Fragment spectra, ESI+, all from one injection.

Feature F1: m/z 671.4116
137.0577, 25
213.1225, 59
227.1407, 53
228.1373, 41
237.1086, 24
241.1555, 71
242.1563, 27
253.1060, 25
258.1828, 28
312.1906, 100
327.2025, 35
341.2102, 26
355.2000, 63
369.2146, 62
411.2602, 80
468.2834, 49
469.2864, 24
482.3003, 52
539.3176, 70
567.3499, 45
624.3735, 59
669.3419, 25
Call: Not annotated. tR 291 s.

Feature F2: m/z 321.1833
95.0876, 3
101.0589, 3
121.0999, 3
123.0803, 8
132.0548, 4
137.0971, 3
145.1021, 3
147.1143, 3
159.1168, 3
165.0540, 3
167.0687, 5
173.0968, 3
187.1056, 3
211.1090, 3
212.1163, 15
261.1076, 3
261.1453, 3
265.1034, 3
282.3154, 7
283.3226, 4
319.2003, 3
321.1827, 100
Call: Tentative composition C20H26NaO2+. Another ion of the same compound would help confirm this. tR 297 s.

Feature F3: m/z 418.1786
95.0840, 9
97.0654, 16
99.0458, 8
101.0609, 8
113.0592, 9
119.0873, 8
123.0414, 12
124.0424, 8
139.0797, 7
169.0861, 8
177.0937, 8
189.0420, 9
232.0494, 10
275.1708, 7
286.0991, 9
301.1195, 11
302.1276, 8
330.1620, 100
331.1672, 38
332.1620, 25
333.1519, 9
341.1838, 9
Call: Fragments with one fitting formula: 97.0654 C6H9O+. tR 297 s.

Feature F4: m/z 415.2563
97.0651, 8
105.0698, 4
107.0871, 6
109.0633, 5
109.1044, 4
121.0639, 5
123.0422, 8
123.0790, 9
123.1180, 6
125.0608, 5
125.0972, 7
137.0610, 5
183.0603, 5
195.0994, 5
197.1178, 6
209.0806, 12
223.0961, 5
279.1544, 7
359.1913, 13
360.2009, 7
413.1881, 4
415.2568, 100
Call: Fragments with one fitting formula: 105.0698 C8H9+, 97.0651 C6H9O+. tR 320 s.

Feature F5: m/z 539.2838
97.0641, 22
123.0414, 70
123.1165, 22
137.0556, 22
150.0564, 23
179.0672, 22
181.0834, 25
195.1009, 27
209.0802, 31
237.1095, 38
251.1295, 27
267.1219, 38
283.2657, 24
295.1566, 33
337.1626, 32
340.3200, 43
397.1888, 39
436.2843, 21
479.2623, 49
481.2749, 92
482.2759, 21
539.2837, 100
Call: Mass differences fit C2H4O2 to 479.2623. Fragments with one fitting formula: 123.1165 C9H15+. tR 322 s.

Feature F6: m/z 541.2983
107.0864, 7 C8H11+
109.0652, 6 C7H9O+
123.0424, 12
123.0792, 7 C6H12NaO+
137.0562, 7
139.0754, 6 C8H11O2+
181.0836, 9 C8H14NaO3+
193.0896, 7
195.0995, 7 C9H16NaO3+
223.0937, 6 C10H16NaO4+
237.1110, 10 C11H18NaO4+
251.1263, 8 C12H20NaO4+
255.1235, 11 C13H19O5+
283.1217, 7
295.1146, 8
295.1521, 10 C14H24NaO5+
337.1586, 7
397.1832, 15 C18H30NaO8+ loss of C8H16O2
481.2767, 52 C24H42NaO8+ loss of C2H4O2
482.2792, 19
539.2893, 6
541.2995, 100 C26H46NaO10+ (precursor)
Call: Likely formula C26H46O10 ([M+Na]+, ion C26H46NaO10+). This scan alone may not settle the call. tR 327 s.

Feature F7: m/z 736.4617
123.0413, 12
123.0789, 5 C6H12NaO+
137.0572, 11 C6H10NaO2+
139.0746, 5 C6H9N3O+•
181.0812, 7
193.0853, 7 C9H11N3O2+•
197.0788, 7 C8H14NaO4+
209.0804, 12
221.1134, 7 C8H17N2O5+
237.1109, 6
251.0908, 6 C12H12N4NaO+
255.1202, 11
263.2392, 8
267.1250, 8 C15H15N4O+
329.1550, 5 C23H21O2+
341.1576, 6 C15H26NaO7+
369.1914, 10
385.1859, 6 C18H26N4NaO4+
411.2108, 8 C18H32N2NaO7+
589.3905, 13
590.3956, 7
736.4617, 100 C39H63N5NaO7+ (precursor)
Call: Likely formula C39H63N5O7 ([M+Na]+, ion C39H63N5NaO7+). Another ion of the same compound would help confirm this. tR 346 s.

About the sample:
Source: Paecilomyces inflatus
Instrument: impact HD
Preparation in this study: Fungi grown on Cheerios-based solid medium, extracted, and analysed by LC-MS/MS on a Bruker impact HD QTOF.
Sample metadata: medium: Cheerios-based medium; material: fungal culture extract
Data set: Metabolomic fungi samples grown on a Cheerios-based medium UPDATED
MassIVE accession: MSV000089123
